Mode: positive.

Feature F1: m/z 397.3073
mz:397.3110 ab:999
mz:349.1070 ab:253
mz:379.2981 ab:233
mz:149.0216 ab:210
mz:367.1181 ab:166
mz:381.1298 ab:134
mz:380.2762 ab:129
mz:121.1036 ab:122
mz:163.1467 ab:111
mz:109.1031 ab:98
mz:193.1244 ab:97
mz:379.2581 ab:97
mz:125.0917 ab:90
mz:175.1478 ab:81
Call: The ion is C27H41O2+. A better scan would help confirm this. It comes off at 347 s.

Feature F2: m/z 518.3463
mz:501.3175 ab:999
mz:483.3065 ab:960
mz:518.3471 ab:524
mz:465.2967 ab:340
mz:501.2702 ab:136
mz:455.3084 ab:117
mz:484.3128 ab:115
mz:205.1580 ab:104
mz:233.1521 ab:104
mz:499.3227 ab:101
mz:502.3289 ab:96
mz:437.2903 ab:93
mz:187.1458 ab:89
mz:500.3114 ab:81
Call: C30H48NO6+; most likely C30H44O6 as [M+NH4]+. No structure assigned. It comes off at 351 s.
Annotated peaks: 518.3471 C30H48NO6+ precursor | 501.3175 C30H45O6+ loss of NH3 | 483.3065 C30H43O5+ loss of H2O + NH3 | 465.2967 C30H41O4+ loss of 2 H2O + NH3 | 437.2903 C25H41O6+ loss of C5H7N | 233.1521 C15H21O2+ | 205.1580 C14H21O+ | 187.1458 C14H19+

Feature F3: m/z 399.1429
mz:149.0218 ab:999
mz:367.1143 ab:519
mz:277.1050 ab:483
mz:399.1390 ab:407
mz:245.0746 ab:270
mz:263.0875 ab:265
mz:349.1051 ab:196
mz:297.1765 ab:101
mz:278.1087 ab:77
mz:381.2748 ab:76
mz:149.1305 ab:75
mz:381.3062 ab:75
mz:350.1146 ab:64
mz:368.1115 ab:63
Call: C22H23O7+; most likely C22H22O7 as [M+H]+. No structure assigned. It comes off at 351 s.
Annotated peaks: 399.1390 C22H23O7+ precursor | 367.1143 C21H19O6+ loss of CH4O | 349.1051 C21H17O5+ loss of CH6O2 | 277.1050 C15H17O5+ loss of C7H6O2 | 263.0875 C21H11+ loss of CH12O7 | 149.0218 C8H5O3+

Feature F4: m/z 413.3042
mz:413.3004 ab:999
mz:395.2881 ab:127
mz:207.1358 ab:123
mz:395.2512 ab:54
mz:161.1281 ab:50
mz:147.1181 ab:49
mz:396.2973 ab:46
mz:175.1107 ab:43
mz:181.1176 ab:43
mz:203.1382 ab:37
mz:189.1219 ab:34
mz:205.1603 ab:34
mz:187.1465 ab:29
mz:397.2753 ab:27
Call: Tentative composition C27H41O3+. It comes off at 351 s.

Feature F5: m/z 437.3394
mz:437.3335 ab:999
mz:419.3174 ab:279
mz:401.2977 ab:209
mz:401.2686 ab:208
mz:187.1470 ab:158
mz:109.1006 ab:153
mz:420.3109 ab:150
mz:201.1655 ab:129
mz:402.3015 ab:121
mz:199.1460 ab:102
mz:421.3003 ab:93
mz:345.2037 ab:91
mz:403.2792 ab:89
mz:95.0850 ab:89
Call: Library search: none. No formula scored well. Losses from the precursor: NH3 to 420.3109, H2O + NH3 to 402.3015. It comes off at 352 s.

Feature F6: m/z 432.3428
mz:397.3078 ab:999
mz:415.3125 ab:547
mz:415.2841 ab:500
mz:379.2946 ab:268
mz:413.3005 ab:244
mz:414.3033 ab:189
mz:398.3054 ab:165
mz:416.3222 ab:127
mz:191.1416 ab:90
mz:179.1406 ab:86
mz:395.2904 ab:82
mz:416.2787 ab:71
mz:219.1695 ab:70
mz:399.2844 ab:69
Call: Tentative composition C27H46NO3+. This ion alone may not settle the call. It comes off at 357 s.

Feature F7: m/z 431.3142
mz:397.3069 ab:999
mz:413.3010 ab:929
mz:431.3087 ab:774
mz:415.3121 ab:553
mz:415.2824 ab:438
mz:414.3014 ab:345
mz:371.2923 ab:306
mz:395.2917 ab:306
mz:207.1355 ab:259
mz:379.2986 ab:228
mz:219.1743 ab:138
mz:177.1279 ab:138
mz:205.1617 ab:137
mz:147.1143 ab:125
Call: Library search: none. Formula candidates: C22H43N2O6+ 0.45. Losses from the precursor: H2O to 413.3010, 2 H2O to 395.2917, C2H4O2 to 371.2923. It comes off at 358 s.

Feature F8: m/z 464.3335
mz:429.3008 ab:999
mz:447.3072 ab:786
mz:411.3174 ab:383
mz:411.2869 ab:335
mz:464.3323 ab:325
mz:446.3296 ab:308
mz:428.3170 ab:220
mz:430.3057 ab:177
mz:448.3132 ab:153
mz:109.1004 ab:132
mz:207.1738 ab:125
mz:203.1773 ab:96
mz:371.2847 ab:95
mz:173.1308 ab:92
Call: The ion is C27H46NO5+. A better scan would help confirm this. It comes off at 358 s.
Annotated peaks: 464.3323 C27H46NO5+ precursor | 447.3072 C27H43O5+ loss of NH3 | 446.3296 C27H44NO4+ loss of H2O | 429.3008 C27H41O4+ loss of H2O + NH3 | 428.3170 C27H42NO3+ loss of 2 H2O | 411.2869 C27H39O3+ loss of 2 H2O + NH3 | 207.1738 C14H23O+ | 173.1308 C13H17+ | 109.1004 C8H13+

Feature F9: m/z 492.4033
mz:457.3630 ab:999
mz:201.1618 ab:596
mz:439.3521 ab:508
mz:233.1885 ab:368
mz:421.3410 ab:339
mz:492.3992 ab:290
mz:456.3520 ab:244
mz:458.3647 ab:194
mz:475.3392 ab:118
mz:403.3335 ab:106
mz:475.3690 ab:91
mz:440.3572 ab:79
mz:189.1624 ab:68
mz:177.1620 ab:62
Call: C30H54NO4+; most likely C30H50O4 as [M+NH4]+. No structure assigned. It comes off at 358 s.
Annotated peaks: 492.3992 C30H54NO4+ precursor | 457.3630 C30H49O3+ loss of H2O + NH3 | 439.3521 C30H47O2+ loss of 2 H2O + NH3 | 421.3410 C30H45O+ loss of H9NO3 | 403.3335 C30H43+ loss of H11NO4 | 233.1885 C16H25O+ | 201.1618 C15H21+
Ranked candidates for C30H50O4 [M+NH4]+: eichlerianic acid, C=C(C)C1CCC2(C)C(CCC3C(C4(C)CCC(C(C)(C)O)O4)CCC32C)C1(C)CCC(=O)O 0.05 | Bryodulcosigenin, CC(CCC(O)C(C)(C)O)C1CCC2(C)C3CC=C4C(CCC(O)C4(C)C)C3(C)C(=O)CC12C 0.04 | Soyasapogenol A, CC1(C)CC2C3=CCC4C5(C)CCC(O)C(C)(CO)C5CCC4(C)C3(C)CCC2(C)C(O)C1O 0.04 | none of these 0.87

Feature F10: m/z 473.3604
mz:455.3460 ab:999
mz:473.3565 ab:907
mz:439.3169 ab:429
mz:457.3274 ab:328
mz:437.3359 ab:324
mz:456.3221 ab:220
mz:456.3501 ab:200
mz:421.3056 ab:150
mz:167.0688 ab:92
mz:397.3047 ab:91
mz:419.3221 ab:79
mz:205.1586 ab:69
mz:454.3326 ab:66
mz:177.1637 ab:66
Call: Tentative composition C30H49O4+. It comes off at 364 s.
Annotated peaks: 473.3565 C30H49O4+ precursor | 457.3274 C29H45O4+ loss of CH4 | 455.3460 C30H47O3+ loss of H2O | 439.3169 C29H43O3+ loss of CH6O | 437.3359 C30H45O2+ loss of 2 H2O | 421.3056 C29H41O2+ loss of CH8O2 | 397.3047 C27H41O2+ loss of C3H8O2 | 205.1586 C14H21O+ | 167.0688 C9H11O3+

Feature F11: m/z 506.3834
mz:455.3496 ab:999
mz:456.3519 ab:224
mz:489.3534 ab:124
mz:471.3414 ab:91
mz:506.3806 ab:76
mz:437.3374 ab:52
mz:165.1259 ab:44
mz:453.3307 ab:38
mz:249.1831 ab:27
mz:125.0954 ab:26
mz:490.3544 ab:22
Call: C30H52NO5+; most likely C30H48O5 as [M+NH4]+. No structure assigned. It comes off at 366 s.

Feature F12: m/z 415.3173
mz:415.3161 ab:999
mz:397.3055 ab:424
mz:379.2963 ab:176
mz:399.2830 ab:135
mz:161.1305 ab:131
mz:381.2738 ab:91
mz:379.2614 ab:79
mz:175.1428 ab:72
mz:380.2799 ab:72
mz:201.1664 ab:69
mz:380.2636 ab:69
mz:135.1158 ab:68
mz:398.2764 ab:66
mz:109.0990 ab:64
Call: The ion is C27H43O3+. A better scan would help confirm this. It comes off at 369 s.
Annotated peaks: 415.3161 C27H43O3+ precursor | 397.3055 C27H41O2+ loss of H2O | 381.2738 C26H37O2+ loss of CH6O | 379.2963 C27H39O+ loss of 2 H2O | 135.1158 C10H15+

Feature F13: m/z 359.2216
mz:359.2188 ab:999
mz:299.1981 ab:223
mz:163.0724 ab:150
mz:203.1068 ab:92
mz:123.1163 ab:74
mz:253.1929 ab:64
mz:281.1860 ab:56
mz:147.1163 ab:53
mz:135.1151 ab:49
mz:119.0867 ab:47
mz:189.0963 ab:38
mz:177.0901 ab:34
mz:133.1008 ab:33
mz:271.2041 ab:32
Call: C22H31O4+; most likely C22H30O4 as [M+H]+. No structure assigned. It comes off at 372 s.
Annotated peaks: 359.2188 C22H31O4+ precursor | 299.1981 C20H27O2+ loss of C2H4O2 | 271.2041 C19H27O+ loss of C3H4O3 | 253.1929 C19H25+ loss of C3H6O4 | 203.1068 C13H15O2+ loss of C9H16O2 | 177.0901 C11H13O2+ loss of C11H18O2 | 147.1163 C11H15+ | 135.1151 C10H15+ | 123.1163 C9H15+ | 119.0867 C9H11+
Ranked candidates: CC(=O)OC1CC2C(C)C3=CC(=O)OC3=CC2C2(C)CCCC(C)(C)C12 as [M+H]+ 0.10 | CC(=O)OC1CCC2(C)C3CC4OC(=O)C(C)=C4C=C3CCC2C1(C)C as [M+H]+ 0.05 | CC(=O)OCC1(C)CCCC2(C)C3CC4(O)OC(=O)C=C4C(C)C3CCC12 as [M+H-H2O]+ 0.03 | none of these 0.82

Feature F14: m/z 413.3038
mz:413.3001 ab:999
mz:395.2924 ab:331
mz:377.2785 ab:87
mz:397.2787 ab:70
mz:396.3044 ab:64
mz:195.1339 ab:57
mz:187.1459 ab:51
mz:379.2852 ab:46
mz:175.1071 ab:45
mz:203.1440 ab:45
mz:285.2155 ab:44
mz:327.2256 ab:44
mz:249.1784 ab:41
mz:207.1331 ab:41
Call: Tentative composition C27H41O3+. It comes off at 375 s.

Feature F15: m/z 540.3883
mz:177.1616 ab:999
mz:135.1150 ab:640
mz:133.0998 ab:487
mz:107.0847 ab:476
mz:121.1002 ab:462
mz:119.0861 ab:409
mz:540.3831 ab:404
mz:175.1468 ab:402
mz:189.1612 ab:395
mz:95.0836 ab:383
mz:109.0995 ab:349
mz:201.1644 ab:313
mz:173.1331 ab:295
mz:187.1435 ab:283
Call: C30H54NO7+; most likely C30H50O7 as [M+NH4]+. No structure assigned. A better scan would help confirm this. It comes off at 377 s.
Annotated peaks: 540.3831 C30H54NO7+ precursor | 201.1644 C15H21+ | 175.1468 C13H19+ | 173.1331 C13H17+ | 135.1150 C10H15+ | 119.0861 C9H11+ | 109.0995 C8H13+ | 107.0847 C8H11+ | 95.0836 C7H11+

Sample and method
Species: Euphorbia platyclada
Instrument: Maxis II q-TOF
Preparation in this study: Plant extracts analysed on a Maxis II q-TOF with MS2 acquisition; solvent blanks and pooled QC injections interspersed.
Study: Various plant parts
